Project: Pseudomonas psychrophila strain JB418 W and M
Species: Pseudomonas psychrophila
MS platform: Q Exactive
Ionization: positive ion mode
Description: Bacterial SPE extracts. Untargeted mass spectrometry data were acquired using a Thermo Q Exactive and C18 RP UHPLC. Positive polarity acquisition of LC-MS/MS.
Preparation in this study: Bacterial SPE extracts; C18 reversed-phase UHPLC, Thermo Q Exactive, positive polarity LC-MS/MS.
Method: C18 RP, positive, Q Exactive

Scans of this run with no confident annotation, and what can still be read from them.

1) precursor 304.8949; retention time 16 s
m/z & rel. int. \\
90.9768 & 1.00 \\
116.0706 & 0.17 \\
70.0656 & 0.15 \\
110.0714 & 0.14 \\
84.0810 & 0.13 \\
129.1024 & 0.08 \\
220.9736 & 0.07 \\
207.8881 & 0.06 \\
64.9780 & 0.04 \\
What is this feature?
Low-mass fragments fit 84.0810 C5H10N+, 70.0656 C4H8N+.

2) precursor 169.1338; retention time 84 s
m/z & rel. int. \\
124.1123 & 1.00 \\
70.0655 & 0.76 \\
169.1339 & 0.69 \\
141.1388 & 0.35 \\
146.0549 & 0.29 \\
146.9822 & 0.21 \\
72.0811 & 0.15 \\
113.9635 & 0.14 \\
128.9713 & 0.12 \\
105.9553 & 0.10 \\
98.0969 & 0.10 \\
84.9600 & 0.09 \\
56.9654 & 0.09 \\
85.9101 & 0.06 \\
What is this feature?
Ion formula C9H17N2O+; adduct and structure open. This scan alone may not settle the call.
Peak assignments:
  169.1339 precursor
  141.1388 C8H17N2+ (loss of CO)
  124.1123 C8H14N+ (loss of CH3NO)
  98.0969 C6H12N+ (loss of C3H5NO)
  72.0811 C4H10N+ (loss of C5H7NO)
  70.0655 C4H8N+ (loss of C5H9NO)

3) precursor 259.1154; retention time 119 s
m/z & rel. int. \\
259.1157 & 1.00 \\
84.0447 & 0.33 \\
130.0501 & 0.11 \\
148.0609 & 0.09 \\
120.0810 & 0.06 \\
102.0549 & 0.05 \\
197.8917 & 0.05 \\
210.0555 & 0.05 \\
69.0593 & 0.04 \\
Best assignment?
Low-mass fragments fit 120.0810 C8H10N+, 102.0549 C4H8NO2+, 84.0447 C4H6NO+.
